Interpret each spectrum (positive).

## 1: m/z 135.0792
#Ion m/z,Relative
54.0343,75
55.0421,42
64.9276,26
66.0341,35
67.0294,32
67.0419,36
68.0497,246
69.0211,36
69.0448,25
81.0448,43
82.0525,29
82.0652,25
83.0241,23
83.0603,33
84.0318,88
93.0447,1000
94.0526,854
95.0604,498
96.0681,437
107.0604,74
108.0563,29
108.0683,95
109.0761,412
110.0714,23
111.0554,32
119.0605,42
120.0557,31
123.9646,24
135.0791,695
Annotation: By mass alone: 107.0604 C6H7N2+, 95.0604 C5H7N2+, 93.0447 C5H5N2+, 68.0497 C4H6N+. Eluted at 464 s.

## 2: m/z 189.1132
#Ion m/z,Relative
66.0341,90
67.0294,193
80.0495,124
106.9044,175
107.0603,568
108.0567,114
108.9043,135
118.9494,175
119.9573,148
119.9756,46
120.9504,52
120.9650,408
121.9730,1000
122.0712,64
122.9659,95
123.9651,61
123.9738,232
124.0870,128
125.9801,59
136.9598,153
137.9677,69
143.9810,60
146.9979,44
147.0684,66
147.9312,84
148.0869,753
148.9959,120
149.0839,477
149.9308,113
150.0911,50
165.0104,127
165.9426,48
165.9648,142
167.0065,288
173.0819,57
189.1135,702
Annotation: Ion formula probably C10H13N4+. A better scan would help confirm this. Much of the strong signal is not assigned to this ion. Eluted at 465 s.

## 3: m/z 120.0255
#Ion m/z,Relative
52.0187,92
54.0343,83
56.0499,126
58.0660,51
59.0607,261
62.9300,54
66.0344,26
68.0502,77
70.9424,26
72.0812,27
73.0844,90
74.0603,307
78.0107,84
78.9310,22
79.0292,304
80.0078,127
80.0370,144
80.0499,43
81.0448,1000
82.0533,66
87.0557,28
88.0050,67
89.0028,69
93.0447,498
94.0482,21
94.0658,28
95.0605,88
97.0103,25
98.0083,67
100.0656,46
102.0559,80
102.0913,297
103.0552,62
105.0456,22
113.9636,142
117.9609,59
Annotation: Likely inorganic or metal-containing ion. A better scan would help confirm this. Confidence 0.78. Eluted at 465 s.

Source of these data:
Sample origin: Mus musculus
Instrument: Q-Exactive
Preparation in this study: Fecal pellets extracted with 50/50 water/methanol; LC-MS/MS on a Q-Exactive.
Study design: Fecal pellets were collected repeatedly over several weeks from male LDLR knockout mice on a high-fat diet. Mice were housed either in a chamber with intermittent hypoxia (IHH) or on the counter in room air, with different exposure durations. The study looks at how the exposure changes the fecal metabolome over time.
Medium: high-fat diet
Dose: 8 weeks
Genotype: LDLR knockout
Material: feces
Time: collection 3
Treatment: intermittent hypoxia (IHH)
Extract: 50/50 water/methanol
Cage: 1
Setting: In chamber
Latitude and longitude as deposited: 32.84 N, 117.26 W
Study: Mouse Fecal Metabolites
Keywords: Mouse, Fecal, Feces
